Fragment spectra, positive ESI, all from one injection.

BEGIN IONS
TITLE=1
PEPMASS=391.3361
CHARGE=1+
81.070 19 C6H9+
83.086 100 C6H11+
95.086 5 C7H11+
97.101 6 C7H13+
109.101 3
139.148 9 C10H19+
149.024 11
157.101 5 C12H13+
183.117 4 C14H15+
199.148 3
211.148 6 C16H19+
251.179 3
267.174 4
391.335 13 C29H43+ (precursor)
END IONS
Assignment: Best ion formula, uncertain: C29H43+. tR 10.2 min.

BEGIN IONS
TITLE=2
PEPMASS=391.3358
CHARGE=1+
81.070 19 C6H9+
83.086 100 C6H11+
95.086 4 C7H11+
97.101 6 C7H13+
139.148 7 C10H19+
183.117 3
199.148 3
211.148 5 C16H19+
391.337 13 C29H43+ (precursor)
END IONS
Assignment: Best ion formula, uncertain: C29H43+. tR 9.9 min.

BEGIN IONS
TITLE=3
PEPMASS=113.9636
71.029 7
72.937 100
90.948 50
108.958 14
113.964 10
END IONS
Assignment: Likely iron adduct ion: FeC2H4NO+. tR 9.8 min.

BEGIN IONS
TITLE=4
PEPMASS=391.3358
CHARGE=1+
81.070 18 C6H9+
83.086 100 C6H11+
95.086 5 C7H11+
97.101 6 C7H13+
123.117 4
139.148 8 C10H19+
149.024 4
157.101 3
183.117 4 C14H15+
199.148 3
211.148 5 C16H19+
251.179 3
391.339 13 C29H43+ (precursor)
END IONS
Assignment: Best ion formula, uncertain: C29H43+. tR 10.1 min.

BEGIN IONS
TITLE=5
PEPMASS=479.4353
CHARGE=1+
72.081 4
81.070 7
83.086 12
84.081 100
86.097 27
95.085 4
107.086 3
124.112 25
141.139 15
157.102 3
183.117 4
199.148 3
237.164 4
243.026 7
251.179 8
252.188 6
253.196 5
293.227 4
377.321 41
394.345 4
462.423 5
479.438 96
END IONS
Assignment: Ranked ion formulas (unconfirmed): C33H55N2+, score 0.59. Assuming C33H55N2+: peaks explained: 377.321 C28H41+, 293.227 C22H29+, 253.196 C19H25+, 251.179 C19H23+, 183.117 C14H15+, 141.139 C8H17N2+, 124.112 C8H14N+, 86.097 C5H12N+, 84.081 C5H10N+, 83.086 C6H11+, 81.070 C6H9+. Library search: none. tR 10.0 min.

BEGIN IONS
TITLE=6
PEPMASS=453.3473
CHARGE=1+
81.070 18 C6H9+
95.086 16 C7H11+
109.101 5 C8H13+
123.117 3
175.123 100 C11H15N2+
279.231 5 C18H31O2+
END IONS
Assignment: Best ion formula, uncertain: C29H45N2O2+. tR 10.1 min.

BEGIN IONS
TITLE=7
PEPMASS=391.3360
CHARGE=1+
81.070 21 C6H9+
83.086 100 C6H11+
95.086 6 C7H11+
97.101 6 C7H13+
107.086 3
109.101 4 C8H13+
123.117 3
139.148 8 C10H19+
149.024 12
157.101 5 C12H13+
183.117 6 C14H15+
211.148 6 C16H19+
225.164 3
251.180 3
267.174 6
293.226 3
391.337 10 C29H43+ (precursor)
END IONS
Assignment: Best ion formula, uncertain: C29H43+. tR 10.4 min.

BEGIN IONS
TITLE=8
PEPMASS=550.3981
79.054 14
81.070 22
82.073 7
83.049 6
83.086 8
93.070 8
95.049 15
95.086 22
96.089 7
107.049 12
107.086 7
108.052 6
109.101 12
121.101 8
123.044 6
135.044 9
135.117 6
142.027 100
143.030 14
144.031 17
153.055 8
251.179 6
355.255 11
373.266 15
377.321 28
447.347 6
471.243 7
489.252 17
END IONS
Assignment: Best ion formula, uncertain: C34H52N3O3+. This scan alone may not settle the call. tR 10.4 min.

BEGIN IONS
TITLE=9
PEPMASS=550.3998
79.054 16 C6H7+
81.070 30 C6H9+
82.073 8
83.086 14 C6H11+
91.054 6 C7H7+
93.070 8 C7H9+
95.049 14 C6H7O+
95.086 23 C7H11+
96.089 6
107.049 11 C7H7O+
107.086 8 C8H11+
109.101 12 C8H13+
121.101 8 C9H13+
123.117 6 C9H15+
135.044 9 C8H7O2+
135.117 6 C10H15+
142.026 100
143.031 12
144.031 17
153.055 8 C8H9O3+
251.180 8 C19H23+
293.226 6 C22H29+
355.255 9
373.265 12 C26H33N2+
377.321 58 C28H41+
447.344 7
471.241 7
489.251 15
END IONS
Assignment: Best ion formula, uncertain: C34H52N3O3+. This scan alone may not settle the call. tR 10.4 min.

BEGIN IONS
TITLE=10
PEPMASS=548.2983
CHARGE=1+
79.054 13 C6H7+
81.070 19 C6H9+
83.049 6 C5H7O+
91.054 5 C7H7+
93.070 8 C7H9+
95.049 15 C6H7O+
95.086 19 C7H11+
105.070 5 C8H9+
107.049 14 C7H7O+
107.086 6 C8H11+
109.101 10 C8H13+
121.101 8 C9H13+
123.044 5 C7H7O2+
123.117 5 C9H15+
131.086 4 C10H11+
133.101 5 C10H13+
135.044 13 C8H7O2+
135.117 7 C10H15+
142.027 100 C2H9NO4P+
153.055 11 C8H9O3+
185.000 6 C7H6O4P+
203.011 5 C7H8O5P+
353.248 14 C24H33O2+
371.258 16 C24H35O3+
389.270 5 C24H37O4+
469.236 8 C24H38O7P+ (loss of C2H9NO2)
487.246 16 C24H40O8P+ (loss of C2H7NO)
548.298 20 C26H47NO9P+ (precursor)
END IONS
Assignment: [M+H]+ of C26H46NO9P, probably AKML D, CC1CCCC=CCCCCCCCCC(O)C(O)C2OC2C(OP(=O)(O)OCCN)CC=CC(=O)O1. tR 10.4 min.
Structure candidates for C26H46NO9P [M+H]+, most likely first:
  AKML D, CC1CCCC=CCCCCCCCCC(O)C(O)C2OC2C(OP(=O)(O)OCCN)CC=CC(=O)O1: 0.73
  none of these: 0.27

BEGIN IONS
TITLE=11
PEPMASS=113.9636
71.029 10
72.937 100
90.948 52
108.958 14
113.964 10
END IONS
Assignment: Likely iron adduct ion: FeC2H4NO+. tR 10.0 min.

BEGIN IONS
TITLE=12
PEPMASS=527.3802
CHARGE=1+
79.054 5 C6H7+
81.070 8 C6H9+
84.081 11 C5H10N+
86.096 5 C5H12N+
93.070 7 C7H9+
95.085 7 C7H11+
107.085 5 C8H11+
121.101 4 C9H13+
135.117 4
149.132 3
164.107 4 C10H14NO+
175.123 100 C11H15N2+
243.211 5 C18H27+
261.221 10 C18H29O+
443.363 11
473.374 4
END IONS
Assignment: Best ion formula, uncertain: C27H51N4O6+. The call may need more than this one scan. tR 10.0 min.
Structure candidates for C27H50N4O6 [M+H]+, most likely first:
  CCC(=O)NCCCCCC(=O)NCCCCCC(=O)NCCCCCC(=O)NCCCCCC(=O)O (in silico): 0.12
  none of these: 0.88

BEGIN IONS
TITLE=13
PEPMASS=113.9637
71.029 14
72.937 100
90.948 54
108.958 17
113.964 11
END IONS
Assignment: Likely iron adduct ion: FeC2H4NO+. tR 10.1 min.

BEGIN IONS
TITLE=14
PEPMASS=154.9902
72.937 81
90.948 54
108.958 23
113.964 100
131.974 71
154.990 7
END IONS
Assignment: Likely inorganic or metal-containing ion. tR 10.1 min.

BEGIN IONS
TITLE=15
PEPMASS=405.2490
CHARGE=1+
72.081 76 C4H10N+
91.054 3
98.096 27 C6H12N+
100.076 4
119.049 3
126.128 8 C8H16N+
136.076 100 C8H10NO+
143.118 22 C7H15N2O+
162.091 15 C10H12NO+
171.113 11 C8H15N2O2+
171.149 6 C9H19N2O+
190.123 13 C12H16NO+
197.165 12 C11H21N2O+
207.113 26 C11H15N2O2+
225.160 8 C12H21N2O2+
235.108 31 C12H15N2O3+
235.145 27 C13H19N2O2+
261.160 16 C15H21N2O2+
263.139 22 C14H19N2O3+
289.155 14 C16H21N2O3+
289.191 5 C17H25N2O2+
334.176 7 C17H24N3O4+ (loss of C4H9N)
END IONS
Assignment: Best ion formula, uncertain: C21H33N4O4+. tR 9.7 min.

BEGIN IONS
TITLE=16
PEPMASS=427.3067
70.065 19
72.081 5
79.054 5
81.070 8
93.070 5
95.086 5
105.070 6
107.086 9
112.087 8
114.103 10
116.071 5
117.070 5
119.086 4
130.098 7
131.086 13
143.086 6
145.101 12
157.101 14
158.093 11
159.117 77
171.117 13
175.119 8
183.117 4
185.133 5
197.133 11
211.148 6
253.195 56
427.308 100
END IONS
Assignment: Ranked ion formulas (unconfirmed): C25H39N4O2+, score 0.84. If right, neutral C25H38N4O2, [M+H]+. Assuming C25H39N4O2+: fragment formulas: 253.195 C19H25+, 211.148 C16H19+, 197.133 C15H17+, 185.133 C14H17+, 183.117 C14H15+, 175.119 C6H15N4O2+, 171.117 C13H15+, 159.117 C12H15+, 158.093 C6H12N3O2+, 157.101 C12H13+, 145.101 C11H13+, 143.086 C11H11+, 131.086 C10H11+, 130.098 C5H12N3O+, 119.086 C9H11+, 117.070 C9H9+, 116.071 C5H10NO2+, 114.103 C5H12N3+, 112.087 C5H10N3+, 107.086 C8H11+, 105.070 C8H9+, 95.086 C7H11+, 93.070 C7H9+, 81.070 C6H9+, 79.054 C6H7+, 72.081 C4H10N+, 70.065 C4H8N+. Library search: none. tR 10.3 min.

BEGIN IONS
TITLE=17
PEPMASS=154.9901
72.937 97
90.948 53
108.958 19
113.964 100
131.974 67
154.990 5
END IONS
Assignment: Likely inorganic or metal-containing ion. tR 9.9 min.

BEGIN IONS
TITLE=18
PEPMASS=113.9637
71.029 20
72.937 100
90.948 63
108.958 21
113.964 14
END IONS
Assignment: Likely iron adduct ion: FeC2H4NO+. tR 10.3 min.

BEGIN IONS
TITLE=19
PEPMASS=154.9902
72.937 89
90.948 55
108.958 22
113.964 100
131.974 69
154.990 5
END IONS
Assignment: Likely inorganic or metal-containing ion. tR 9.8 min.

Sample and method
Organism or sample type: Ampelomyces
Acquired on: Q Exactive
Extract: methanol-water (1:1)
Method: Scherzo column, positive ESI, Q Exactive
Material: fungal Mycelia
Time: 1 month
Project: Tomato Endophyte Positive Mode
MassIVE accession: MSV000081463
